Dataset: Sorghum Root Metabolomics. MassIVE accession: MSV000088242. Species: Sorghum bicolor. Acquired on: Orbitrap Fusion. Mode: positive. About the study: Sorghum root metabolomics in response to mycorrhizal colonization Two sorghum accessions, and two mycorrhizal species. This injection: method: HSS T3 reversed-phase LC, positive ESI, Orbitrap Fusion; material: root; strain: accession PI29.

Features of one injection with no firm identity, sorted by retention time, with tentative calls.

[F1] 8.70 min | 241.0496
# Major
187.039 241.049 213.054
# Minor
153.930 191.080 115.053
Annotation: C14H9O4+; most likely C14H8O4 as [M+H]+. No structure assigned. Confidence 0.78.
Annotated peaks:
241.049 = C14H9O4+ precursor
213.054 = C13H9O3+ (loss of CO)
187.039 = C11H7O3+ (loss of C3H2O)
Candidates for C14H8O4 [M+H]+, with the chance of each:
5,8-dihydroxyanthracene-1,4-dione, O=C1C=CC(=O)c2cc3c(O)ccc(O)c3cc21, p=0.28
not listed, p=0.72

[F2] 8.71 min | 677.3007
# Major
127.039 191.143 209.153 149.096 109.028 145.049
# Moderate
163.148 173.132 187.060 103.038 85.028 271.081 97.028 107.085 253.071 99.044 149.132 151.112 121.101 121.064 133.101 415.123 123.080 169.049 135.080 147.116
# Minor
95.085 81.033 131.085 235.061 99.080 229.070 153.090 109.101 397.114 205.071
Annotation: C31H49O16+; most likely C31H48O16 as [M+H]+. No structure assigned. Confidence 0.80.
Annotated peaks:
415.123 = C18H23O11+
253.071 = C12H13O6+
209.153 = C13H21O2+
191.143 = C13H19O+
187.060 = C8H11O5+
173.132 = C13H17+
169.049 = C8H9O4+
163.148 = C12H19+
151.112 = C10H15O+
149.132 = C11H17+
149.096 = C10H13O+
147.116 = C11H15+
145.049 = C6H9O4+
135.080 = C9H11O+
133.101 = C10H13+
127.039 = C6H7O3+
123.080 = C8H11O+
121.101 = C9H13+
121.064 = C8H9O+
109.028 = C6H5O2+
107.085 = C8H11+
103.038 = C4H7O3+
99.044 = C5H7O2+
97.028 = C5H5O2+
95.085 = C7H11+
85.028 = C4H5O2+
81.033 = C5H5O+

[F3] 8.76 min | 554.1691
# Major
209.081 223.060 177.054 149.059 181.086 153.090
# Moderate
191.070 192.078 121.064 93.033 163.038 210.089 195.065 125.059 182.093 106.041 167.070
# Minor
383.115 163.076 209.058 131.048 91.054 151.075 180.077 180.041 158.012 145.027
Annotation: Small ions: 167.070 C9H11O3+, 153.090 C9H13O2+, 125.059 C7H9O2+, 121.064 C8H9O+, 93.033 C6H5O+.

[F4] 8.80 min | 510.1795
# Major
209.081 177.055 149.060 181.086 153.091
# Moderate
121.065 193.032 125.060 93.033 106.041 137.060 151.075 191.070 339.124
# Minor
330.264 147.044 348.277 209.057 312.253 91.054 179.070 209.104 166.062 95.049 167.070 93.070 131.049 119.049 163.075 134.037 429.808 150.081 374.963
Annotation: Small ions: 151.075 C9H11O2+, 125.060 C7H9O2+, 121.065 C8H9O+, 93.033 C6H5O+.

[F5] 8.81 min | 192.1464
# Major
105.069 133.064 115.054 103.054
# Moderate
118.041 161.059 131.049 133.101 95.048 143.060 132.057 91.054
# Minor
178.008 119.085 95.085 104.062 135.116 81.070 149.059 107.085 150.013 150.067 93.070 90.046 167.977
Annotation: Best ion formula, uncertain: C13H19O+. What was isolated is the M+1 isotope of that ion. Confidence 0.71.

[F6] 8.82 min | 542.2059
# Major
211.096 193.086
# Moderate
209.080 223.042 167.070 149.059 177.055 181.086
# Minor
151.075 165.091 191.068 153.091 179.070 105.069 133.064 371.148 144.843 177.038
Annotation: Best ion formula, uncertain: C25H36NO10S+. Confidence 0.81.
Annotated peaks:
223.042 = C11H11O3S+
211.096 = C11H15O4+
209.080 = C11H13O4+
193.086 = C11H13O3+
181.086 = C10H13O3+
177.055 = C10H9O3+
167.070 = C9H11O3+
165.091 = C10H13O2+
151.075 = C9H11O2+
149.059 = C9H9O2+

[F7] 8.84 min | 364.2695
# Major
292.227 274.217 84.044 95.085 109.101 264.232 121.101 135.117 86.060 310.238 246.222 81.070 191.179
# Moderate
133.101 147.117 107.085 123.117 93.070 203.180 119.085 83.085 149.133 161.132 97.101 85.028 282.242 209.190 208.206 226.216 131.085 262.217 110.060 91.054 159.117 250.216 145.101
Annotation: C18H38NO6+; most likely C18H37NO6 as [M+H]+. No structure assigned. Confidence 0.98.
Annotated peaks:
282.242 = C17H32NO2+ (loss of CH6O4)
250.216 = C16H28NO+
246.222 = C17H28N+
226.216 = C14H28NO+
203.180 = C15H23+
191.179 = C14H23+
161.132 = C12H17+
159.117 = C12H15+
149.133 = C11H17+
147.117 = C11H15+
145.101 = C11H13+
135.117 = C10H15+
133.101 = C10H13+
131.085 = C10H11+
123.117 = C9H15+
121.101 = C9H13+
119.085 = C9H11+
110.060 = C6H8NO+
109.101 = C8H13+
107.085 = C8H11+
97.101 = C7H13+
95.085 = C7H11+
93.070 = C7H9+
91.054 = C7H7+
86.060 = C4H8NO+
85.028 = C4H5O2+
84.044 = C4H6NO+
83.085 = C6H11+
81.070 = C6H9+
Candidates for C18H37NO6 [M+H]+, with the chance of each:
OCCCC(O)CCCCCCCCC(O)C1NC(CO)C(O)C1O, p=0.23
OCCCCC(O)CCCCCCCC(O)C1NC(CO)C(O)C1O (in silico), p=0.06
OCCCC(O)C(O)CCCCCCCCC1NC(CO)C(O)C1O, p=0.04
not listed, p=0.67

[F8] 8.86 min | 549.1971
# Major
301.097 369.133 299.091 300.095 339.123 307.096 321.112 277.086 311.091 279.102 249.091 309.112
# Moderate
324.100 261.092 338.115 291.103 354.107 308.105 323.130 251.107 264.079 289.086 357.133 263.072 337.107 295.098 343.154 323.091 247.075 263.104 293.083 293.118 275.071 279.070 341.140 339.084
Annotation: Best ion formula, uncertain: C27H33O12+.

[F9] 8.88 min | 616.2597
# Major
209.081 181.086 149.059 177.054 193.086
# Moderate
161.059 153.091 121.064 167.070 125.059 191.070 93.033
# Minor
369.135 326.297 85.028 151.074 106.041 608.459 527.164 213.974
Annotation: Tentatively COc1cc(C=CCO)cc(OC)c1OC(CO)C(O)c1cc(OC)c(OC2OC(CO)C(O)C(O)C2O)c(OC)c1 or a related isomer (C28H38O14, [M+NH4]+). Likely class: Lignan glycosides. Confidence 0.52.
Annotated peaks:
209.081 = C11H13O4+
193.086 = C11H13O3+
191.070 = C11H11O3+
181.086 = C10H13O3+
177.054 = C10H9O3+
167.070 = C9H11O3+
161.059 = C10H9O2+
153.091 = C9H13O2+
149.059 = C9H9O2+
125.059 = C7H9O2+
121.064 = C8H9O+
93.033 = C6H5O+
Candidates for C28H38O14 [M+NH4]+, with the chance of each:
COc1cc(C=CCO)cc(OC)c1OC(CO)C(O)c1cc(OC)c(OC2OC(CO)C(O)C(O)C2O)c(OC)c1, p=0.11
COc1cc(C(O)C(COC2OC(CO)C(O)C(O)C2O)Oc2c(OC)cc(C=CCO)cc2OC)cc(OC)c1O, p=0.09
COc1cc(C(O)C(CO)Oc2c(OC)cc(C=CCOC3OC(CO)C(O)C(O)C3O)cc2OC)cc(OC)c1O, p=0.04
COc1cc(C(O)C(COC2C(O)OC(CO)C(O)C2O)Oc2c(OC)cc(C=CCO)cc2OC)cc(OC)c1O, p=0.03
not listed, p=0.73

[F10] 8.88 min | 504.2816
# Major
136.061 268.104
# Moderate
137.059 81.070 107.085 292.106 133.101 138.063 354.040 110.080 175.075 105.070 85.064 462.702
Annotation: C25H38N5O6+; most likely C25H37N5O6 as [M+H]+. No structure assigned. Likely class: Purine nucleosides. Confidence 0.84.
Annotated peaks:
268.104 = C10H14N5O4+
175.075 = C11H11O2+
137.059 = C8H9O2+
136.061 = C5H6N5+
133.101 = C10H13+
107.085 = C8H11+
105.070 = C8H9+
85.064 = C5H9O+
81.070 = C6H9+

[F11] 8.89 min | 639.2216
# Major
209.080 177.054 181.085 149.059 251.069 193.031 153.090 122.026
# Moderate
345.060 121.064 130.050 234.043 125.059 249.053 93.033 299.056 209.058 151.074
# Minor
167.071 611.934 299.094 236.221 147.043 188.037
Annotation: Best ion formula, uncertain: C29H39N2O12S+. Confidence 0.51.
Annotated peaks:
345.060 = C17H13O8+
299.094 = C14H19O5S+
234.043 = C8H12NO5S+
209.080 = C11H13O4+
193.031 = C10H9O2S+
181.085 = C10H13O3+
177.054 = C10H9O3+
167.071 = C9H11O3+
153.090 = C9H13O2+
151.074 = C9H11O2+
149.059 = C9H9O2+
147.043 = C9H7O2+
130.050 = C5H8NO3+
125.059 = C7H9O2+
122.026 = C3H8NO2S+
121.064 = C8H9O+
93.033 = C6H5O+

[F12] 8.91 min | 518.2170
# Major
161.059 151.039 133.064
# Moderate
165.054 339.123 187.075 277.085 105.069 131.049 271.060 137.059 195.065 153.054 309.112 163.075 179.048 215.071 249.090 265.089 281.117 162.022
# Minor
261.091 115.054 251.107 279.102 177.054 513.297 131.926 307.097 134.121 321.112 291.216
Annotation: Small ions: 153.054 C8H9O3+, 137.059 C8H9O2+, 105.069 C8H9+. Candidate ion formulas, none certain: C25H37NNaO7S+ (score 0.12, explains 100%).

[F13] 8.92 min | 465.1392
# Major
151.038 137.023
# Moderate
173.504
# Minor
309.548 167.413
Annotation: Best ion formula, uncertain: C22H25O11+. Confidence 0.66.
Annotated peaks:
151.038 = C8H7O3+
137.023 = C7H5O3+

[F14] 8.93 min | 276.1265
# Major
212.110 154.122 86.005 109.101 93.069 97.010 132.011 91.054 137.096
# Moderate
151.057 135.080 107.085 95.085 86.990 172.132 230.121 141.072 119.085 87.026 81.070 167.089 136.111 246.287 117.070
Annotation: [M+H]+ of C12H21NO4S; best candidate, uncertain: 2-(7-carboxyheptyl)-1,3-thiazolidine-4-carboxylic acid, O=C(O)CCCCCCCC1NC(C(=O)O)CS1. Likely class: Carboxylic acids and derivatives. Confidence 0.64.
Annotated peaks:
230.121 = C11H20NO2S+ (loss of CH2O2)
212.110 = C11H18NOS+ (loss of CH2O2 + H2O)
172.132 = C9H18NO2+
167.089 = C10H15S+
154.122 = C9H16NO+
151.057 = C9H11S+
141.072 = C8H13S+
137.096 = C9H13O+
136.111 = C9H14N+
135.080 = C9H11O+
132.011 = C4H6NO2S+
119.085 = C9H11+
117.070 = C9H9+
109.101 = C8H13+
107.085 = C8H11+
97.010 = C5H5S+
95.085 = C7H11+
93.069 = C7H9+
91.054 = C7H7+
87.026 = C4H7S+
86.990 = C3H3OS+
86.005 = C3H4NS+
81.070 = C6H9+
Candidates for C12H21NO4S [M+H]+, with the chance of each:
2-(7-carboxyheptyl)-1,3-thiazolidine-4-carboxylic acid, O=C(O)CCCCCCCC1NC(C(=O)O)CS1, p=0.64
not listed, p=0.36

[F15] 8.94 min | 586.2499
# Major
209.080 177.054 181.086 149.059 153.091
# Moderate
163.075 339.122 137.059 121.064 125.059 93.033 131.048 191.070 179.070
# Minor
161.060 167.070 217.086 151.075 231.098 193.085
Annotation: Tentatively Citrusin B, COc1cc(C(O)C(CO)Oc2c(OC)cc(C=CCO)cc2OC)ccc1OC1OC(CO)C(O)C(O)C1O or a related isomer (C27H36O13, [M+NH4]+). Confidence 0.52.
Annotated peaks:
209.080 = C11H13O4+
191.070 = C11H11O3+
181.086 = C10H13O3+
179.070 = C10H11O3+
177.054 = C10H9O3+
167.070 = C9H11O3+
163.075 = C10H11O2+
161.060 = C10H9O2+
153.091 = C9H13O2+
149.059 = C9H9O2+
137.059 = C8H9O2+
131.048 = C9H7O+
125.059 = C7H9O2+
121.064 = C8H9O+
93.033 = C6H5O+
Candidates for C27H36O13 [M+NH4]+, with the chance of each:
Citrusin B, COc1cc(C(O)C(CO)Oc2c(OC)cc(C=CCO)cc2OC)ccc1OC1OC(CO)C(O)C(O)C1O, p=0.30
Guaiacylglycerol beta-sinapyl ether 7-O-glucoside, COc1cc(C(OC2OC(CO)C(O)C(O)C2O)C(CO)Oc2c(OC)cc(C=CCO)cc2OC)ccc1O, p=0.11
COc1cc(C(O)C(CO)Oc2c(OC)cc(C=CCOC3OC(CO)C(O)C(O)C3O)cc2OC)ccc1O, p=0.03
not listed, p=0.56

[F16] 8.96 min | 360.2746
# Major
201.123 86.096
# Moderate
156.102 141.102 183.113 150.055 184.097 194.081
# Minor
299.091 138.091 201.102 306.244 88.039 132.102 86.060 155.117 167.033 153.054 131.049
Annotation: Ion formula C19H38NO5+; adduct and structure open. This scan alone may not settle the call. Much of the strong signal is not assigned to this ion.
